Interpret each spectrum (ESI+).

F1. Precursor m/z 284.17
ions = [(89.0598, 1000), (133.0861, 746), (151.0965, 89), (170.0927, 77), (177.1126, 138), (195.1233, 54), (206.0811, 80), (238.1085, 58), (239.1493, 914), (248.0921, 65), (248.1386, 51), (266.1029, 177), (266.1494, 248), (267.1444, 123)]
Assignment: Low-mass fragments fit 170.0927 C7H12N3O2+, 133.0861 C6H13O3+, 89.0598 C4H9O2+. No formula scored well. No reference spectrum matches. Elutes at 193 s.

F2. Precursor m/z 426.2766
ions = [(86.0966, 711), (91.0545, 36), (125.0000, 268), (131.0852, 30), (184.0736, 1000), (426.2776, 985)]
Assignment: Low-mass fragments fit 86.0966 C5H12N+. No formula scored well. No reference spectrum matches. Elutes at 553 s.

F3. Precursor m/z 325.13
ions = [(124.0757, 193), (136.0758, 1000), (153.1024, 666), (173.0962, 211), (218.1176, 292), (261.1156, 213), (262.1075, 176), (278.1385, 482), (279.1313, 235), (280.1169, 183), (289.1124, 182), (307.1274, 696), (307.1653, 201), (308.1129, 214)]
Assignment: Likely metal adduct ion. (p = 0.54). Elutes at 180 s.

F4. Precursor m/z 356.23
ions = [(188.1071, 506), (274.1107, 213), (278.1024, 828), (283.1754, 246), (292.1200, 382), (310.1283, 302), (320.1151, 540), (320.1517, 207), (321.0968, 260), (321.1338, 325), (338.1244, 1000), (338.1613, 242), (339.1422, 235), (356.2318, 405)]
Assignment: No formula scored well. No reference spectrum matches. Elutes at 219 s.

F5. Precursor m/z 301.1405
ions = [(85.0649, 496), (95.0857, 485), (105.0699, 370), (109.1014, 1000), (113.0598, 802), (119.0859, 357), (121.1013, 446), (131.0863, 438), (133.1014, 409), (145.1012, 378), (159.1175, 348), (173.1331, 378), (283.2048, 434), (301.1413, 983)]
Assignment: Low-mass fragments fit 173.1331 C13H17+, 159.1175 C12H15+, 145.1012 C11H13+, 133.1014 C10H13+, 131.0863 C10H11+, 121.1013 C9H13+, 119.0859 C9H11+, 113.0598 C6H9O2+, 109.1014 C8H13+, 105.0699 C8H9+, 95.0857 C7H11+, 85.0649 C5H9O+. No formula scored well. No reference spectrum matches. Elutes at 637 s.

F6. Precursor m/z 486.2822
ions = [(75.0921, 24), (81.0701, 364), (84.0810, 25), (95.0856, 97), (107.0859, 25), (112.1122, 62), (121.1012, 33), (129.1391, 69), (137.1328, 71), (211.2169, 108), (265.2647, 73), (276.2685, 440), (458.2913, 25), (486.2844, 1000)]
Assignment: Low-mass fragments fit 137.1328 C10H17+, 129.1391 C7H17N2+, 121.1012 C9H13+, 112.1122 C7H14N+, 107.0859 C8H11+, 95.0856 C7H11+, 84.0810 C5H10N+, 81.0701 C6H9+, 75.0921 C3H11N2+. No formula scored well. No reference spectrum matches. Elutes at 570 s.

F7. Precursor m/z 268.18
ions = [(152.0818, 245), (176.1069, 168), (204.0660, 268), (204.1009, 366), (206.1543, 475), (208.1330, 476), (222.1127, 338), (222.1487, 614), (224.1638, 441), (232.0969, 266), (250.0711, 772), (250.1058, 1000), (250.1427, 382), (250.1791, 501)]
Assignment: No formula scored well. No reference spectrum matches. Elutes at 162 s.

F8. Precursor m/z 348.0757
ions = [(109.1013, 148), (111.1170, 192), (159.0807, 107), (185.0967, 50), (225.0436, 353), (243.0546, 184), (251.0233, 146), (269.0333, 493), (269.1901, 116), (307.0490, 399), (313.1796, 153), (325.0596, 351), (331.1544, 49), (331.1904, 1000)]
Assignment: Low-mass fragments fit 111.1170 C8H15+, 109.1013 C8H13+. No formula scored well. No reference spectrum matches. Elutes at 536 s.

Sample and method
Source given for the study: environmental samples
Mass spectrometer: Q Exactive
Preparation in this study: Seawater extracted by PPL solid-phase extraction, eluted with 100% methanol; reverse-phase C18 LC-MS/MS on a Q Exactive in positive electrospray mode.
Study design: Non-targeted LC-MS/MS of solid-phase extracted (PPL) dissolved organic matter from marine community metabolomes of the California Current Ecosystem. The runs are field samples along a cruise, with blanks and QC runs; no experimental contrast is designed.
Sample: material: seawater dissolved organic matter; method: C18 reverse phase, positive ESI, Q Exactive; extract: PPL solid-phase extraction, methanol elution
Study: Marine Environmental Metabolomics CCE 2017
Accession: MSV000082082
